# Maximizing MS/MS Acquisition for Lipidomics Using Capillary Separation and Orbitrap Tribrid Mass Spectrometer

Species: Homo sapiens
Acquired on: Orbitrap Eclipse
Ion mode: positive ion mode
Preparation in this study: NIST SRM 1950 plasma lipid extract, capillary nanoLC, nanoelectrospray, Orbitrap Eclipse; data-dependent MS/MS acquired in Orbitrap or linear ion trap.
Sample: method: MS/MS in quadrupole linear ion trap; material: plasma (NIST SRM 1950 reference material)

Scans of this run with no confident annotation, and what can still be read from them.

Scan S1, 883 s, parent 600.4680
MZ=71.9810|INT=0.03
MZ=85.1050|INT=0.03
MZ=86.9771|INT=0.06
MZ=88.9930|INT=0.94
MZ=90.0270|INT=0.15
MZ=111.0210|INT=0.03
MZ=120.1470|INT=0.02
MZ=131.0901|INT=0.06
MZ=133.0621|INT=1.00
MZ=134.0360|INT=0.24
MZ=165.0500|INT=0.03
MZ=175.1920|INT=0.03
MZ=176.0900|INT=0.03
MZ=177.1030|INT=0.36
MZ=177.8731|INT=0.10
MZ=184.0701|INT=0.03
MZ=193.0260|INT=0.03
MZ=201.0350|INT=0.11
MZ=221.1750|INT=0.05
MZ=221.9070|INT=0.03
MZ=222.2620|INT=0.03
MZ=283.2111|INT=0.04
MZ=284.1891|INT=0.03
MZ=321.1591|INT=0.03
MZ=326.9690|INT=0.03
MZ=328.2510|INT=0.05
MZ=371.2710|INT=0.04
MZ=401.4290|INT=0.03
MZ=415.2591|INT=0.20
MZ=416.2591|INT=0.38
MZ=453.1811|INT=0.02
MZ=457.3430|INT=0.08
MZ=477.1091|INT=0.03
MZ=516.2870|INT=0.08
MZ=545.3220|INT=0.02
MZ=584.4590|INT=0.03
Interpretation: The ion is C30H66NO10+. A better scan would help confirm this. Much of the strong signal is not assigned to this ion.

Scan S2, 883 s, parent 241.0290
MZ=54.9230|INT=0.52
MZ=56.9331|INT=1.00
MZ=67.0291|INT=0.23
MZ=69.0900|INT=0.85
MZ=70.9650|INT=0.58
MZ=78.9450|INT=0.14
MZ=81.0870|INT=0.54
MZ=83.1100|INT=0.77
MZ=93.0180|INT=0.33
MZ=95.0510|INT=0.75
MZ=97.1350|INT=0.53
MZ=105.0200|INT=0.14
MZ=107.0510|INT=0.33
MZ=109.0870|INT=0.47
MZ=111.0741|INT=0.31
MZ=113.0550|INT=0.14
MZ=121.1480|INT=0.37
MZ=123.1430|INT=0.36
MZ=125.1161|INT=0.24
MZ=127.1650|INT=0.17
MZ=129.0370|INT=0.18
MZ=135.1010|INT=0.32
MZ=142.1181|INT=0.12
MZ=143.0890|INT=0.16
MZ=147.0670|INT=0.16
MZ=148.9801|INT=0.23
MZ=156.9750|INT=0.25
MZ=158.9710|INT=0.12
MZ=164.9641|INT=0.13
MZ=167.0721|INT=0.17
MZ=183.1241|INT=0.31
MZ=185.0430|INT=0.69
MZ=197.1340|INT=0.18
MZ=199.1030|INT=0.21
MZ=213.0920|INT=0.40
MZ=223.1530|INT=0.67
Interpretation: No formula scored well. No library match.

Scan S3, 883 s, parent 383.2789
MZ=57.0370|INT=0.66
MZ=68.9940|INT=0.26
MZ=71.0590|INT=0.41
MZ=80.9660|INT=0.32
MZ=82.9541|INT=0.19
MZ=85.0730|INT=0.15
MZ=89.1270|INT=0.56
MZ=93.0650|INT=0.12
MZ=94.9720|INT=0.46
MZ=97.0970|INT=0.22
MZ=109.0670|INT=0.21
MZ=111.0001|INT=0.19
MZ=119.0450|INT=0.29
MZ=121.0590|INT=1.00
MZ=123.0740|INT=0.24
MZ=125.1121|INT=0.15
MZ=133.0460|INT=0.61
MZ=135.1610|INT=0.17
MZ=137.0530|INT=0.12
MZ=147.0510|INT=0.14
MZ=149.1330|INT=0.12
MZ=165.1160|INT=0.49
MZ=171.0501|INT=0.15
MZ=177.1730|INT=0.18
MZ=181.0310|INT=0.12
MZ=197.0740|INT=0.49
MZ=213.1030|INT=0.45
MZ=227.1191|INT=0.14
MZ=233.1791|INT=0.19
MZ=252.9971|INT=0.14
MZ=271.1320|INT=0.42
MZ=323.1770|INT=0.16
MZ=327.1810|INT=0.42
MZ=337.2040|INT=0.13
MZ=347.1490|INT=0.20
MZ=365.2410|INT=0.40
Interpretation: Tentative composition C22H39O5+. A better scan would help confirm this.

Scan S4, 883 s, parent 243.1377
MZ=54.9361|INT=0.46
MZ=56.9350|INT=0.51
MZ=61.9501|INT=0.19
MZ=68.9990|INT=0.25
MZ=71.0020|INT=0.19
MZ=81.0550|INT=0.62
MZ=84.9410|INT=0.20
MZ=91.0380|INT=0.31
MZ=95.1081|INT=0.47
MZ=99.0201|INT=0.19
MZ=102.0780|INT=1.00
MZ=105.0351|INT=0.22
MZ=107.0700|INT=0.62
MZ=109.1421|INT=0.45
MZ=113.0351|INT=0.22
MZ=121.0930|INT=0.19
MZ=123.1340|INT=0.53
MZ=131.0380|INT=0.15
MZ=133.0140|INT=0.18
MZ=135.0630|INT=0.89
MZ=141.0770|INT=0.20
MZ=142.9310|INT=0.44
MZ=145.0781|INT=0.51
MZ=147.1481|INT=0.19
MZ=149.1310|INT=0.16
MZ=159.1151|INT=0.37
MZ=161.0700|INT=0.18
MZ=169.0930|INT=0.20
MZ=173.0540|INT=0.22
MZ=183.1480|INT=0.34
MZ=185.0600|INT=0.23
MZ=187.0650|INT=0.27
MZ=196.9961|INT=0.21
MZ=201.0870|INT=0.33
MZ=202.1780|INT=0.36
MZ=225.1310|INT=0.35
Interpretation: No formula scored well. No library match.

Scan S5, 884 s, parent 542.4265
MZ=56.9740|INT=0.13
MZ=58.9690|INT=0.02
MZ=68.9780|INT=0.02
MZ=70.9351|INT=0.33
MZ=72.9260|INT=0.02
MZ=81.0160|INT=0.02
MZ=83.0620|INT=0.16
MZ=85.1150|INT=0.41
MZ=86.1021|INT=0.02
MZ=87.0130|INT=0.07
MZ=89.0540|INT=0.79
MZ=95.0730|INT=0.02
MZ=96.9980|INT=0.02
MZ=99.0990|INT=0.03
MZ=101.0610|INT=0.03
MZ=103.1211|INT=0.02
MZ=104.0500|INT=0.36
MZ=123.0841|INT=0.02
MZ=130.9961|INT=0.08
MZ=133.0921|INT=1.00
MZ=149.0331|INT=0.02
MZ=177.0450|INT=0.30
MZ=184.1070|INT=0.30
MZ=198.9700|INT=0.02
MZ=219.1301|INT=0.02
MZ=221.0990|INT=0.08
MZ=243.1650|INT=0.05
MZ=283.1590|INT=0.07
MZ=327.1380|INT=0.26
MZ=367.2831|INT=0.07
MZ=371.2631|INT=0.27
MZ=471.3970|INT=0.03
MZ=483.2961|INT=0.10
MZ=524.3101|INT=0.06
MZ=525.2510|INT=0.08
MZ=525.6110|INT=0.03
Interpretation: The ion is C27H60NO9+. A better scan would help confirm this. Much of the strong signal is not assigned to this ion.

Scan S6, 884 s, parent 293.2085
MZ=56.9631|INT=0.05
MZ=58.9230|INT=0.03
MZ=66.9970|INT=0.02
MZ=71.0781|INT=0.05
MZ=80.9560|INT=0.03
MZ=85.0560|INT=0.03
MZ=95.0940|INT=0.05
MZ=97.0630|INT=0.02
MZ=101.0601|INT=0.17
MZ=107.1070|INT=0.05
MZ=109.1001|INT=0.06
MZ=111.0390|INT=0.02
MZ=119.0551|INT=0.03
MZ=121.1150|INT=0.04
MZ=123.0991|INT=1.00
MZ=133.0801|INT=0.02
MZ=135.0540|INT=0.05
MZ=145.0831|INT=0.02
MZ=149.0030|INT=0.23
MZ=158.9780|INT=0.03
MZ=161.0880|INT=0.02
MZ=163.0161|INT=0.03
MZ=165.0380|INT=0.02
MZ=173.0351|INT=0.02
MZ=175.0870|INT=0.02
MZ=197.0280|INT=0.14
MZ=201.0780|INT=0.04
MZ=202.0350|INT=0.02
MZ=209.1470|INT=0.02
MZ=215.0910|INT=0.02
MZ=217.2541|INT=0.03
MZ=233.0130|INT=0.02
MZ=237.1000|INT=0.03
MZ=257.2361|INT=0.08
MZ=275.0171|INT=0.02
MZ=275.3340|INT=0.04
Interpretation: Tentative composition C16H30NaO3+. Possibly formed in the source. Much of the strong signal is not assigned to this ion.

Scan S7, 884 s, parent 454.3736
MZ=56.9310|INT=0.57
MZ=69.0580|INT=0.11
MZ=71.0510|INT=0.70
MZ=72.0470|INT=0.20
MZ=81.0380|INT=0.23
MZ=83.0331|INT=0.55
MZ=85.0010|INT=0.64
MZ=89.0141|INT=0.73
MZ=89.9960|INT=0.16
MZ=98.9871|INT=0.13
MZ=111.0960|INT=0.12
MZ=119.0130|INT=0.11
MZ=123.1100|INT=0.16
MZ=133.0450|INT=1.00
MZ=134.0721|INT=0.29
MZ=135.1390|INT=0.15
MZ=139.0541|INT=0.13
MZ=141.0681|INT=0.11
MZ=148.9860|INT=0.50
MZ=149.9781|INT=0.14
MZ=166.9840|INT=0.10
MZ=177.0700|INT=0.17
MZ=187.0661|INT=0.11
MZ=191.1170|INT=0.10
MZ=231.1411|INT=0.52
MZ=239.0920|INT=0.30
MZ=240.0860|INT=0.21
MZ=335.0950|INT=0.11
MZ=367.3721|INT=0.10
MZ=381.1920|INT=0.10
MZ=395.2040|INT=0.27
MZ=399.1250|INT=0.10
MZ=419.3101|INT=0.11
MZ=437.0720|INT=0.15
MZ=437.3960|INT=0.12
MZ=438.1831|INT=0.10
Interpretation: The ion is C23H52NO7+. A better scan would help confirm this. Much of the strong signal is not assigned to this ion.

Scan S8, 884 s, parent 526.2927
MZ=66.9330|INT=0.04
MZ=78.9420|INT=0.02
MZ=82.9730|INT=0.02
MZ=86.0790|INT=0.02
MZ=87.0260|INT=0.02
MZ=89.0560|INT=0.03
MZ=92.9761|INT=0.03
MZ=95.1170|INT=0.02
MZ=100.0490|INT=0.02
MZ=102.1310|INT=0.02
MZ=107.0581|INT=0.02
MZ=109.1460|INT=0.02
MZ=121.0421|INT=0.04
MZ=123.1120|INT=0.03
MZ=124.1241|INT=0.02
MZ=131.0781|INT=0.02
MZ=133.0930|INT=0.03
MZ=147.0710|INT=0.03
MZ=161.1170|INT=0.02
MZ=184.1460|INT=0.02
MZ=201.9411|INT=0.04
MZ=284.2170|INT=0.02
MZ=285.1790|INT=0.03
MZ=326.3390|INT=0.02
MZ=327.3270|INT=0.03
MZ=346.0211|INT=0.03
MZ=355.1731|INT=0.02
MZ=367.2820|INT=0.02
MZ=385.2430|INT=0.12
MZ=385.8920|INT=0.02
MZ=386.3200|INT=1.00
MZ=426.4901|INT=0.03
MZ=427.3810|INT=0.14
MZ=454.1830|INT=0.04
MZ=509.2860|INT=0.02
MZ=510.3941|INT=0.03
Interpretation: The ion is C27H45NO7P+. A better scan would help confirm this.

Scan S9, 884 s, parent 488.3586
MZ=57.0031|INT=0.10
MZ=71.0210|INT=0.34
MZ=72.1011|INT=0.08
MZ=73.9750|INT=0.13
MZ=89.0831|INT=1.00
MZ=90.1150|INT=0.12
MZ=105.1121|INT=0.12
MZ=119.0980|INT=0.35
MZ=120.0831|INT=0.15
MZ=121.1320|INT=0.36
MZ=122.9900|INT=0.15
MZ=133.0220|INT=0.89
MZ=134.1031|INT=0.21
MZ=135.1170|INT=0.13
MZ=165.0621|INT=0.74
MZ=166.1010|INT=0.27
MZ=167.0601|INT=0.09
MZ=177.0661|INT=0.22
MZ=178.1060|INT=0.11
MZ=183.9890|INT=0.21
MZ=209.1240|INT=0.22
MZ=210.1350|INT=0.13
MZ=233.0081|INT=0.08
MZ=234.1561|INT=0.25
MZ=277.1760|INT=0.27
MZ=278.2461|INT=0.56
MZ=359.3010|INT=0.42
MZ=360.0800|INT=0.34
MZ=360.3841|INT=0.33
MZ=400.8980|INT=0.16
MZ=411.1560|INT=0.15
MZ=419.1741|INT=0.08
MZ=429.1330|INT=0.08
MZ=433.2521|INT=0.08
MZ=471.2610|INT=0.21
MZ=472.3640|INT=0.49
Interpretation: The ion is C26H50NO7+. A better scan would help confirm this.

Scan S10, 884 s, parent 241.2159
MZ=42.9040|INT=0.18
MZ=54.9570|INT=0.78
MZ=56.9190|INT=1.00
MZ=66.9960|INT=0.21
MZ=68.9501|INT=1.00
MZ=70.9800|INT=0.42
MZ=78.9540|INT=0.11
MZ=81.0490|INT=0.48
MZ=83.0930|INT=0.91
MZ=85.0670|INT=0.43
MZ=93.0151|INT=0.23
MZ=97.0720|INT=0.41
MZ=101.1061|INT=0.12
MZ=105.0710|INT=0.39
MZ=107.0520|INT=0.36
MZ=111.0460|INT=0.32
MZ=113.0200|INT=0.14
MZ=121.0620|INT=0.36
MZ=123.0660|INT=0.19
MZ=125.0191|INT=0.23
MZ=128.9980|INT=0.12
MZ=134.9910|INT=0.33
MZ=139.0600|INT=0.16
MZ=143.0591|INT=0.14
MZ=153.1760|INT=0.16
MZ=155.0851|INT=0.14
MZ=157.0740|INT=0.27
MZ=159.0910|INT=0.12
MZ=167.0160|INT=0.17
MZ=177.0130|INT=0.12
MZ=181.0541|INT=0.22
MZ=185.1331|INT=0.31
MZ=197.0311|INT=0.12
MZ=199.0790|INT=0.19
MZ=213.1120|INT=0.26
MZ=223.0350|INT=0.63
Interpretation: No formula scored well. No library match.

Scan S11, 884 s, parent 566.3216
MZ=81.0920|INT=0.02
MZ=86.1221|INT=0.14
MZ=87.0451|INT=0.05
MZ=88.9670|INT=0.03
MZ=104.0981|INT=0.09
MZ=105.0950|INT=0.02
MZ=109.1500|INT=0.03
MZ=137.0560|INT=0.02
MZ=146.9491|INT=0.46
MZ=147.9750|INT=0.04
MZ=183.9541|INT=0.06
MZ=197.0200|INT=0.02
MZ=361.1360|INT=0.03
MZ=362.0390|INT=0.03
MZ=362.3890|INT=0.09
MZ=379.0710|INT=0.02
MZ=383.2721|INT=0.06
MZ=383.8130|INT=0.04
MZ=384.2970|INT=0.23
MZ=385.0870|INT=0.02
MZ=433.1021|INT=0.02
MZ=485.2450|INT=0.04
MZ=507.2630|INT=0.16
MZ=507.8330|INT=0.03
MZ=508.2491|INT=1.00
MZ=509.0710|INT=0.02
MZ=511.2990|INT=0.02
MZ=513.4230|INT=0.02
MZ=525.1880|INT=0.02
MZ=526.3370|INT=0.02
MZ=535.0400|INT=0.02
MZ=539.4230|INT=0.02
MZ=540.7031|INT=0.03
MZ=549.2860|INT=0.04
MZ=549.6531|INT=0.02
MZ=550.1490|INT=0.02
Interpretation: The ion is C28H50NNaO7P+. A better scan would help confirm this. Much of the strong signal is not assigned to this ion.

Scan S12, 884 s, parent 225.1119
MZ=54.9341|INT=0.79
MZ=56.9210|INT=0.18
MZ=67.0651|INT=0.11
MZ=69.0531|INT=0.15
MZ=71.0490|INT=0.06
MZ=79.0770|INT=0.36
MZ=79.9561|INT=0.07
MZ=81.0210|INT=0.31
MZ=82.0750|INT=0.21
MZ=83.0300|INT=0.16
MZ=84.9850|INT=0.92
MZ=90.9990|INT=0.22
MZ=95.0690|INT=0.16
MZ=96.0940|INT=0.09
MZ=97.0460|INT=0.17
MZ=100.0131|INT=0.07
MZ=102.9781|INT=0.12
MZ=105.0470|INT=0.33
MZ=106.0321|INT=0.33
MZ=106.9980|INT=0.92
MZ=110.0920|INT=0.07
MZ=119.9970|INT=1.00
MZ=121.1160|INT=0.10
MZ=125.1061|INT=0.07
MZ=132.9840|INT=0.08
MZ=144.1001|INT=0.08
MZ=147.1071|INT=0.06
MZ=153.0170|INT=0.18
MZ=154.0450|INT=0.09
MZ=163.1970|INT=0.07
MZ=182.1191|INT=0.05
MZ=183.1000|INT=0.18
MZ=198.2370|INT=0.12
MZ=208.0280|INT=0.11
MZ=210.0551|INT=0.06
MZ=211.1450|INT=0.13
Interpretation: The ion is C12H17O4+. A better scan would help confirm this. Much of the strong signal is not assigned to this ion.

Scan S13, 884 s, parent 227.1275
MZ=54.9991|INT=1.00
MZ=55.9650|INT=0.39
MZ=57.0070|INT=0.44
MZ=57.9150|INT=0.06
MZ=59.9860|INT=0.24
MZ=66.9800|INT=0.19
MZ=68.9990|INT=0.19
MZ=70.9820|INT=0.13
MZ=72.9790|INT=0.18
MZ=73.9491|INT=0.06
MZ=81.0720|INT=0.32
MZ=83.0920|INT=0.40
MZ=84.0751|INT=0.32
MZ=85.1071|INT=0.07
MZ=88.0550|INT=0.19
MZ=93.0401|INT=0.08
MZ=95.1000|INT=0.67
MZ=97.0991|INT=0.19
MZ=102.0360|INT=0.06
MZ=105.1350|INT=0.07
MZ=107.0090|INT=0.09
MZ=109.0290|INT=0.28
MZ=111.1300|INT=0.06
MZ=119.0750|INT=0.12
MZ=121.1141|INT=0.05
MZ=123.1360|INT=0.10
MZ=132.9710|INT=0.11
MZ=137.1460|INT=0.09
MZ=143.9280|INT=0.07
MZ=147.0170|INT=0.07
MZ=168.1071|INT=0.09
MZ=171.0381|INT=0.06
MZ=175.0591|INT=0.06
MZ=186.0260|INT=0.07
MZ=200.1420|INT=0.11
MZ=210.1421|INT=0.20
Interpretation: The ion is C12H19O4+. A better scan would help confirm this. Much of the strong signal is not assigned to this ion.

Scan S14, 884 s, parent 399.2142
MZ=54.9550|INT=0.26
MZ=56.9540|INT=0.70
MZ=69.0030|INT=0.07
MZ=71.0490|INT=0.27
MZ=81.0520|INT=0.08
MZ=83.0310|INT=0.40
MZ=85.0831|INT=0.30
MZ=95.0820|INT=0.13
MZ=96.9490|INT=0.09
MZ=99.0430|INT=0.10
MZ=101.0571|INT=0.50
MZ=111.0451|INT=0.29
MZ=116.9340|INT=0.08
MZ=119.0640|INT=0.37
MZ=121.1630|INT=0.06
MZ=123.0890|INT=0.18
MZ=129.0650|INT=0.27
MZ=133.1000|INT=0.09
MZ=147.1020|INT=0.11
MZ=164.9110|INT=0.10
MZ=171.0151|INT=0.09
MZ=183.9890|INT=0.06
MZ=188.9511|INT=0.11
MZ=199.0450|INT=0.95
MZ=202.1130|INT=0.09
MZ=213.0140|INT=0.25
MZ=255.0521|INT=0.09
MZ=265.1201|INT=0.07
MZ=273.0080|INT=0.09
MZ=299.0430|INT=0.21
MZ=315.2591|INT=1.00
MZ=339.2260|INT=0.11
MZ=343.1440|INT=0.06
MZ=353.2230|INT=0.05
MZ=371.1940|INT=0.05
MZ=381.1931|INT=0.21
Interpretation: No formula scored well. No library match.

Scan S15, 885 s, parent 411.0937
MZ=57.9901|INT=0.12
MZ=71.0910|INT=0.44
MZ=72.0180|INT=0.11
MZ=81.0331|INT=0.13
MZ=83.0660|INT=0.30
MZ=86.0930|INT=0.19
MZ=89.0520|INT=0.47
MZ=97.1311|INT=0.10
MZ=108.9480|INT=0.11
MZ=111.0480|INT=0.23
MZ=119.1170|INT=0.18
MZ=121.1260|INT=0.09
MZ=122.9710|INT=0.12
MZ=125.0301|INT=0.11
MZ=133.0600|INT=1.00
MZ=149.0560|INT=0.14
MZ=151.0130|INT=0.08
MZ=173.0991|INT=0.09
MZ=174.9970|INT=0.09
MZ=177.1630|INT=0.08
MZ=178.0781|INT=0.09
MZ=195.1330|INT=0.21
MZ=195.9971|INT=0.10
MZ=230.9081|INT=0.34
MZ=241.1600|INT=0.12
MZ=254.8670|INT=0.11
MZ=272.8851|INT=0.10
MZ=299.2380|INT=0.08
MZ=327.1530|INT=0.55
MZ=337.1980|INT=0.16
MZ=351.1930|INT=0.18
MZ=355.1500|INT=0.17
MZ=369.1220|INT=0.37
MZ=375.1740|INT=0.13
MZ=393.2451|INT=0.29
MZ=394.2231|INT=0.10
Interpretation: No formula scored well. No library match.

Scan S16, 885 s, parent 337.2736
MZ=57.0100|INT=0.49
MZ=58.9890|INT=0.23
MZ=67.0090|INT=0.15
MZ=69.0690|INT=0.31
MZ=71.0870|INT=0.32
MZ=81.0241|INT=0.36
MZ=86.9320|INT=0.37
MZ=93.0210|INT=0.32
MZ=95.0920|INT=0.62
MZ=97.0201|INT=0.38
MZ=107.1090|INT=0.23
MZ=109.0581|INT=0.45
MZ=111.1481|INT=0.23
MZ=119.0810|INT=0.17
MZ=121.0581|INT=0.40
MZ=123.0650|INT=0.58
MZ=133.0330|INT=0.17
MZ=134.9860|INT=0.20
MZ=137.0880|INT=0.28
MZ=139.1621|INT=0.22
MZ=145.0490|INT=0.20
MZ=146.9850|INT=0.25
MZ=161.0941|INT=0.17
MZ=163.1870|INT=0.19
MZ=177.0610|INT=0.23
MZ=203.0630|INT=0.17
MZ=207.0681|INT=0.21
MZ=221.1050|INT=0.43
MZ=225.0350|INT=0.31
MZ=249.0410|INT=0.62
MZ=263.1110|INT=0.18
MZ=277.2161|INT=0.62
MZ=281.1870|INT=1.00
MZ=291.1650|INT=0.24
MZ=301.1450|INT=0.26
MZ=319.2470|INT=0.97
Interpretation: Tentative composition C21H37O3+.
